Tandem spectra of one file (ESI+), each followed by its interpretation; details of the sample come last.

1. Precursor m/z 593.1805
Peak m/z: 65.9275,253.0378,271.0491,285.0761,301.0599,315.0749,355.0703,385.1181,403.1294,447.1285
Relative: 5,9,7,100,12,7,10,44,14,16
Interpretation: Tentative formulas, best first: C27H33N2O11S+, score 0.31. Retention 320 s.

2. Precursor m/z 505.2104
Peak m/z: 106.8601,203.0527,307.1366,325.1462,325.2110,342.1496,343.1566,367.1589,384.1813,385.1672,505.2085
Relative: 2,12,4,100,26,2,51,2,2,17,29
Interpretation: Precursor loses C6H10O5 to 343.1566, C6H12O6 to 325.1462. Retention 330 s.

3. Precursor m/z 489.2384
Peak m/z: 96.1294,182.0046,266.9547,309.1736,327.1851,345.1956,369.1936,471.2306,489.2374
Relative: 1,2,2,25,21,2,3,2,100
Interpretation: Tentative formulas, best first: C21H37N4O7S+, score 0.27. Precursor loses C6H10O5 to 327.1851, C6H12O6 to 309.1736. Retention 331 s.

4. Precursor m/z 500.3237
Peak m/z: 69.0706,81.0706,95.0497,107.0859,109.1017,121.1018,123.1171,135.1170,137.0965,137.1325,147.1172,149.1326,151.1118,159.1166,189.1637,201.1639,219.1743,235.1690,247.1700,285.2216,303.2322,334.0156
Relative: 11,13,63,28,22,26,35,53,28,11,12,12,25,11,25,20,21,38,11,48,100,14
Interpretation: Tentative composition C26H46NO8+. Estimated probability 0.70. Retention 340 s.
Peak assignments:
- 303.2322: C20H31O2+
- 247.1700: C16H23O2+
- 235.1690: C15H23O2+
- 219.1743: C15H23O+
- 201.1639: C15H21+
- 189.1637: C14H21+
- 159.1166: C12H15+
- 151.1118: C10H15O+
- 149.1326: C11H17+
- 147.1172: C11H15+
- 137.1325: C10H17+
- 137.0965: C9H13O+
- 135.1170: C10H15+
- 123.1171: C9H15+
- 121.1018: C9H13+
- 109.1017: C8H13+
- 107.0859: C8H11+
- 95.0497: C6H7O+
- 81.0706: C6H9+
- 69.0706: C5H9+

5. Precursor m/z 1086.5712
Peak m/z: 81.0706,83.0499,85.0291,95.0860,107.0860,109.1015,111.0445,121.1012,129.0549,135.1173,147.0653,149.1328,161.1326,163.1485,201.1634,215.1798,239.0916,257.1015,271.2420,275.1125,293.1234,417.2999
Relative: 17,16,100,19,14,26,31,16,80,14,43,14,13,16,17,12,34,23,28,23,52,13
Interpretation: Tentatively C=CC(C)(CCC=C(C)CCC=C(C)CCC=C(C)COC1OC(COC2OC(C)C(O)C(O)C2O)C(OC2OC(C)C(O)C(O)C2O)C(O)C1O)OC1OC(CO)C(OC2OC(C)C(O)C(O)C2O)C(O)C1O or a related isomer (C50H84O24, [M+NH4]+). Likely class: Prenol lipids. Estimated probability 0.51. Retention 345 s.
Peak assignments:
- 417.2999: C26H41O4+
- 293.1234: C12H21O8+
- 275.1125: C12H19O7+
- 271.2420: C20H31+
- 257.1015: C12H17O6+
- 239.0916: C12H15O5+
- 215.1798: C16H23+
- 201.1634: C15H21+
- 163.1485: C12H19+
- 161.1326: C12H17+
- 149.1328: C11H17+
- 147.0653: C6H11O4+
- 135.1173: C10H15+
- 129.0549: C6H9O3+
- 121.1012: C9H13+
- 111.0445: C6H7O2+
- 109.1015: C8H13+
- 107.0860: C8H11+
- 95.0860: C7H11+
- 85.0291: C4H5O2+
- 83.0499: C5H7O+
- 81.0706: C6H9+
Chance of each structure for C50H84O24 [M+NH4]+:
- C=CC(C)(CCC=C(C)CCC=C(C)CCC=C(C)COC1OC(COC2OC(C)C(O)C(O)C2O)C(OC2OC(C)C(O)C(O)C2O)C(O)C1O)OC1OC(CO)C(OC2OC(C)C(O)C(O)C2O)C(O)C1O, p=29%
- something else, p=71%

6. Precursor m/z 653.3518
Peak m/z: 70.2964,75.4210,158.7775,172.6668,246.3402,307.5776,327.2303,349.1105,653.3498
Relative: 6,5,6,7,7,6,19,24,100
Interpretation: C32H54NaO12+; most likely C32H54O12 as [M+Na]+. No structure assigned. Likely class: Prenol lipids. Estimated probability 0.98. Retention 347 s.
Peak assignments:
- 653.3498: C32H54NaO12+ (precursor)
- 349.1105: C12H22NaO10+
- 327.2303: C20H32NaO2+

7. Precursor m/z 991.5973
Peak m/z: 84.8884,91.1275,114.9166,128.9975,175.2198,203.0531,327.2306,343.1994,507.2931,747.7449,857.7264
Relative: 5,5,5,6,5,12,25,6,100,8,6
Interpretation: Tentative composition C52H88NaO16+. Estimated probability 0.71. Retention 350 s.
Peak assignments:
- 327.2306: C20H32NaO2+
- 203.0531: C6H12NaO6+

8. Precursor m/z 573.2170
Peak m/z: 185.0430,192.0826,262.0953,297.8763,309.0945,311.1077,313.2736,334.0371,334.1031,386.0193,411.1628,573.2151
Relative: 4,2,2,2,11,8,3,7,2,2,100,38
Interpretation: Tentative formulas, best first: C30H37O9S+, score 0.21. Precursor loses C6H10O5 to 411.1628. Retention 351 s.

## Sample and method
Source: Nicotiana tabacum
Mass spectrometer: Orbitrap Fusion
Study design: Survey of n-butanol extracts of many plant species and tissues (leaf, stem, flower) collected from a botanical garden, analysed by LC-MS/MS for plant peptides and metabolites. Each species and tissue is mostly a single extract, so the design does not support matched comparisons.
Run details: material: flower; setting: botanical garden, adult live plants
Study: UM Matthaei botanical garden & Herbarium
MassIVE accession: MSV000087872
